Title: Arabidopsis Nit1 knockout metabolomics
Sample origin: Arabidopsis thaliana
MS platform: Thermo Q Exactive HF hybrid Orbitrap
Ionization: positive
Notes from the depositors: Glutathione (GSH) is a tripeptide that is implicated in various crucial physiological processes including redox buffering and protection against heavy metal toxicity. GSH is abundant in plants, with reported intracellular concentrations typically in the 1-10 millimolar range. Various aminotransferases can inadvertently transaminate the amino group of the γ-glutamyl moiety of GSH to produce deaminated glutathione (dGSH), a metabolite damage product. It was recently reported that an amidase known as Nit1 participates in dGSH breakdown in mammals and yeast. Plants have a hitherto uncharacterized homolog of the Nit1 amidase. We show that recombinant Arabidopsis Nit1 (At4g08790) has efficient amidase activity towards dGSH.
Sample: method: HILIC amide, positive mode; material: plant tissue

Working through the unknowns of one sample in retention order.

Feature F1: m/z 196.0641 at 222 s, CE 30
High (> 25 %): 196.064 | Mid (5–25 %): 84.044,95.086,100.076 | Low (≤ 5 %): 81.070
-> [M+H]+ of C6H13NO4S, probably MES, O=S(=O)(O)CCN1CCOCC1. Confidence 0.75. The spectrum may be mixed.
Fragment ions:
196.064 precursor
100.076 C5H10NO+ methylene-morpholinium
84.044 C4H6NO+
81.070 C6H9+
Structure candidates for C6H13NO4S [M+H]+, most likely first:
0.75 MES, O=S(=O)(O)CCN1CCOCC1
0.25 not listed

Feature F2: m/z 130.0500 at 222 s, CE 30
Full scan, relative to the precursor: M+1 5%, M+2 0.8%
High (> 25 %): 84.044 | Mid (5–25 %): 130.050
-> Ion formula C5H8NO3+; adduct and structure open. This scan alone may not settle the call. Confidence 0.98.
Fragment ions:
130.050 precursor
84.044 C4H6NO+
Structure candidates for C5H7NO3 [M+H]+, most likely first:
0.27 Pyroglutamic acid, O=C1CCC(C(=O)O)N1
0.04 2-methylidene-1,3-oxazolidine-4-carboxylic acid, C=C1NC(C(=O)O)CO1
0.69 not listed

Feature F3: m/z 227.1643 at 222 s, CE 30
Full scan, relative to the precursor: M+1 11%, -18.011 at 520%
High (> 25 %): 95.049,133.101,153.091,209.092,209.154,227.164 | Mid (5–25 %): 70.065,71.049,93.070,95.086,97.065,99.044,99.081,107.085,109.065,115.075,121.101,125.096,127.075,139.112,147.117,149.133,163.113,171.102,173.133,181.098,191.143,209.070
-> Losses from the precursor: H2O to 209.154, 2 H2O to 191.143, 3 H2O to 173.133, C4H8 to 171.102. Fragments with one fitting formula: 171.102 C9H15O3+, 153.091 C9H13O2+, 149.133 C11H17+, 139.112 C9H15O+, 127.075 C7H11O2+, 125.096 C8H13O+, 121.101 C9H13+, 115.075 C6H11O2+, 109.065 C7H9O+, 107.085 C8H11+, 99.081 C6H11O+, 99.044 C5H7O2+, 97.065 C6H9O+, 95.086 C7H11+, 95.049 C6H7O+, 93.070 C7H9+, 71.049 C4H7O+.

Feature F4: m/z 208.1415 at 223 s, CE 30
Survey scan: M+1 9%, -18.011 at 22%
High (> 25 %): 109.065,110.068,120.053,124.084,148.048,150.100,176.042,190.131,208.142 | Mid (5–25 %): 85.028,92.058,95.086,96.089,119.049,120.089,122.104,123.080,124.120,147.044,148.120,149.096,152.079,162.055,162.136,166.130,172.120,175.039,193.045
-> Ion formula C13H19O2+; adduct and structure open. What was isolated is the M+1 isotope of that ion.

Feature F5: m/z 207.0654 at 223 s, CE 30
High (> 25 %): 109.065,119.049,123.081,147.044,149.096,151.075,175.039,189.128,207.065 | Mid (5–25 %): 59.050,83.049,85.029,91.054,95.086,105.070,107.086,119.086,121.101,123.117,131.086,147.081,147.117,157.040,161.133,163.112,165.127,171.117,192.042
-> Likely Sinapic acid, COc1cc(C=CC(=O)O)cc(OC)c1O or a close isomer (C11H12O5, [M+H-H2O]+). Confidence 0.80. The spectrum may be mixed.
Fragment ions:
207.065 precursor
192.042 C10H8O4+•
175.039 C10H7O3+
151.075 C9H11O2+
147.044 C9H7O2+
123.081 C8H11O+
119.086 C9H11+
119.049 C8H7O+
109.065 C7H9O+
107.086 C8H11+
105.070 C8H9+
91.054 C7H7+
85.029 C4H5O2+
83.049 C5H7O+
59.050 C3H7O+
Structure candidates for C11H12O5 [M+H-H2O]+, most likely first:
0.49 Sinapic acid, COc1cc(C=CC(=O)O)cc(OC)c1O
0.03 3-hydroxy-1-(4-hydroxy-3,5-dimethoxyphenyl)prop-2-en-1-one, COc1cc(C(=O)C=CO)cc(OC)c1O
0.48 not listed

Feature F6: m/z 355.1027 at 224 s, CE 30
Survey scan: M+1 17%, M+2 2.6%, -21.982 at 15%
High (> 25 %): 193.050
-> Likely Scopolin, COc1cc2ccc(=O)oc2cc1OC1OC(CO)C(O)C(O)C1O or a close isomer (C16H18O9, [M+H]+). Class: Coumarins and derivatives. Confidence 0.70.
Fragment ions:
193.050 C10H9O4+
Structure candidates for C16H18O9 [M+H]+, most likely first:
0.70 Scopolin, COc1cc2ccc(=O)oc2cc1OC1OC(CO)C(O)C(O)C1O
0.04 Magnolioside, COc1cc2oc(=O)ccc2cc1OC1OC(CO)C(O)C(O)C1O
0.26 not listed

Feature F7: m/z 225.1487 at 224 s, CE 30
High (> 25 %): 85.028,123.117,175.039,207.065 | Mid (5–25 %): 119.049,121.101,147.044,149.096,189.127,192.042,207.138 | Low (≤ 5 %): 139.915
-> C13H21O3+; most likely C13H20O3 as [M+H]+. No structure assigned. Much of the strong signal is not assigned to this ion. The spectrum may be mixed.

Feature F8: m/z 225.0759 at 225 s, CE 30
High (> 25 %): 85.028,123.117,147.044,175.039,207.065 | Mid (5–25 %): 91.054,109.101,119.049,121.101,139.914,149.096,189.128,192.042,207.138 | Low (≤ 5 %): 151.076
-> [M+H]+ of C11H12O5; best candidate, uncertain: Sinapic acid, COc1cc(C=CC(=O)O)cc(OC)c1O. Class: Cinnamic acids and derivatives. Confidence 0.65. The spectrum may be mixed.
Fragment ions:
207.065 C11H11O4+
192.042 C10H8O4+•
175.039 C10H7O3+
151.076 C9H11O2+
147.044 C9H7O2+
119.049 C8H7O+
109.101 C8H13+
91.054 C7H7+
85.028 C4H5O2+
Structure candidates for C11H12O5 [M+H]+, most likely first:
0.65 Sinapic acid, COc1cc(C=CC(=O)O)cc(OC)c1O
0.35 not listed

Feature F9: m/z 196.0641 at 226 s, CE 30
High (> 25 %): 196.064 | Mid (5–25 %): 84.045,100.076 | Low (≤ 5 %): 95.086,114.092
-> Likely MES, O=S(=O)(O)CCN1CCOCC1 or a close isomer (C6H13NO4S, [M+H]+). Class: Oxazinanes. Confidence 0.84. The spectrum may be mixed.
Fragment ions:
196.064 precursor
114.092 C6H12NO+
100.076 C5H10NO+
84.045 C4H6NO+
Structure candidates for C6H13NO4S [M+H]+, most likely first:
0.47 MES, O=S(=O)(O)CCN1CCOCC1
0.53 not listed

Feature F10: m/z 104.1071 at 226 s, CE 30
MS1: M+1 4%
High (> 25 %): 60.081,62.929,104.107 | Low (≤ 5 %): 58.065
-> [M]+ of C5H14NO, probably Choline, C[N+](C)(C)CCO.

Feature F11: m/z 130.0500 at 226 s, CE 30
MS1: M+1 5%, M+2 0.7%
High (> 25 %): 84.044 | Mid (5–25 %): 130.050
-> C5H8NO3+; most likely C5H7NO3 as [M+H]+. No structure assigned. Confidence 0.77.
Fragment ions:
130.050 precursor
84.044 C4H6NO+
Structure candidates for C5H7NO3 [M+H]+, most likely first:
0.30 Pyroglutamic acid, O=C1CCC(C(=O)O)N1
0.04 2-methylidene-1,3-oxazolidine-4-carboxylic acid, C=C1NC(C(=O)O)CO1
0.03 6-oxa-1-azabicyclo[3.1.0]hexane-2-carboxylic acid, O=C(O)C1CCC2ON21
0.63 not listed

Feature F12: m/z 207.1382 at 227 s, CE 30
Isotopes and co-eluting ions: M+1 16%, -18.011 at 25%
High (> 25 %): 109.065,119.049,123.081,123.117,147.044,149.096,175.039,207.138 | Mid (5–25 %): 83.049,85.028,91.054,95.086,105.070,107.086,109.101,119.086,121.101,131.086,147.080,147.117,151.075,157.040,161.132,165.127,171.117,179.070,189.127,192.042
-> Ion formula C13H19O2+; adduct and structure open. Confidence 0.98.
Fragment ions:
207.138 precursor
189.127 C13H17O+
171.117 C13H15+
165.127 C11H17O+
161.132 C12H17+
151.075 C9H11O2+
149.096 C10H13O+
147.117 C11H15+
147.080 C10H11O+
131.086 C10H11+
123.117 C9H15+
123.081 C8H11O+
121.101 C9H13+
119.086 C9H11+
119.049 C8H7O+
109.101 C8H13+
109.065 C7H9O+
107.086 C8H11+
105.070 C8H9+
95.086 C7H11+
91.054 C7H7+
85.028 C4H5O2+
83.049 C5H7O+
Structure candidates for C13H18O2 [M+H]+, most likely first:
0.08 3,5,5-trimethyl-4-[(E)-3-oxobut-1-enyl]cyclohex-2-en-1-one, CC(=O)C=CC1C(C)=CC(=O)CC1(C)C
0.03 4-Oxo-b-ionone, CC(=O)C=CC1=C(C)C(=O)CCC1(C)C
0.89 not listed

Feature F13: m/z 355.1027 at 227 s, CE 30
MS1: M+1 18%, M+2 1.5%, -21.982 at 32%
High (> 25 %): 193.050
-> C16H19O9+; most likely C16H18O9 as [M+H]+. No structure assigned. Class: Coumarins and derivatives. Confidence 0.99.
Fragment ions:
193.050 C10H9O4+
Structure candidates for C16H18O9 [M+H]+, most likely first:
0.30 Scopolin, COc1cc2ccc(=O)oc2cc1OC1OC(CO)C(O)C(O)C1O
0.10 Magnolioside, COc1cc2oc(=O)ccc2cc1OC1OC(CO)C(O)C(O)C1O
0.60 not listed

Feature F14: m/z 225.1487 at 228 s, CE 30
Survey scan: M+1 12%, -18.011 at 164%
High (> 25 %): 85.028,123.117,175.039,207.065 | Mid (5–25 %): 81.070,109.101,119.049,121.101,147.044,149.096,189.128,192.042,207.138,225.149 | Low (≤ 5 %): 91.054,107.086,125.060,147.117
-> C13H21O3+; most likely C13H20O3 as [M+H]+. No structure assigned. Confidence 0.92.
Fragment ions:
225.149 precursor
207.138 C13H19O2+
189.128 C13H17O+
149.096 C10H13O+
147.117 C11H15+
125.060 C7H9O2+
123.117 C9H15+
121.101 C9H13+
119.049 C8H7O+
109.101 C8H13+
107.086 C8H11+
91.054 C7H7+
85.028 C4H5O2+
81.070 C6H9+

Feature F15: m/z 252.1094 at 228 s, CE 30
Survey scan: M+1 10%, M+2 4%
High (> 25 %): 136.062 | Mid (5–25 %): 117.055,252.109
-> [M+H]+ of C10H13N5O3; best candidate, uncertain: Deoxyadenosine, Nc1ncnc2c1ncn2C1CC(O)C(CO)O1. Confidence 0.56.
Fragment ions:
252.109 precursor
136.062 C5H6N5+
117.055 C5H9O3+
Structure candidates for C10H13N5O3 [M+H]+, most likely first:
0.56 Deoxyadenosine, Nc1ncnc2c1ncn2C1CC(O)C(CO)O1
0.05 5'-deoxyadenosine, CC1OC(n2cnc3c(N)ncnc32)C(O)C1O
0.39 not listed

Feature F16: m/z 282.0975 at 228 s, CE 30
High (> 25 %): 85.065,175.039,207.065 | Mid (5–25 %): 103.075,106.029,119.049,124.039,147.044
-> [M+H]+ of C13H15NO6; a weak lead is COc1cc(C=CC(=O)NCC(=O)O)cc(OC)c1O or something close to it. Confidence 0.51. The spectrum may be mixed.
Fragment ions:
207.065 C11H11O4+
175.039 C10H7O3+
147.044 C9H7O2+
124.039 C6H6NO2+
119.049 C8H7O+
106.029 C6H4NO+
103.075 C5H11O2+
85.065 C5H9O+
Structure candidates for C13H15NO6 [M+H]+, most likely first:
0.41 COc1cc(C=CC(=O)NCC(=O)O)cc(OC)c1O
0.07 COc1cc(C=CC(=O)O)cc(OC)c1OC(=O)CN (in silico)
0.52 not listed

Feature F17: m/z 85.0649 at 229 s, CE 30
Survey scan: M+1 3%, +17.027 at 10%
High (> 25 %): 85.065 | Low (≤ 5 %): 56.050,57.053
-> Ion formula C5H9O+; adduct and structure open. This scan alone may not settle the call.

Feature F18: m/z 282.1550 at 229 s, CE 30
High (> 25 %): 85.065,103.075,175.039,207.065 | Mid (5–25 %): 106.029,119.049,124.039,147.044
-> C11H24NO7+; most likely C11H20O7 as [M+NH4]+. No structure assigned. Much of the strong signal is not assigned to this ion. The spectrum may be mixed.

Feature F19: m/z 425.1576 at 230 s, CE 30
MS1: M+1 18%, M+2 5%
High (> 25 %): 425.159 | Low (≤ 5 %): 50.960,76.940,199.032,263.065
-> Tentative composition C22H26NaO7+. This scan alone may not settle the call.
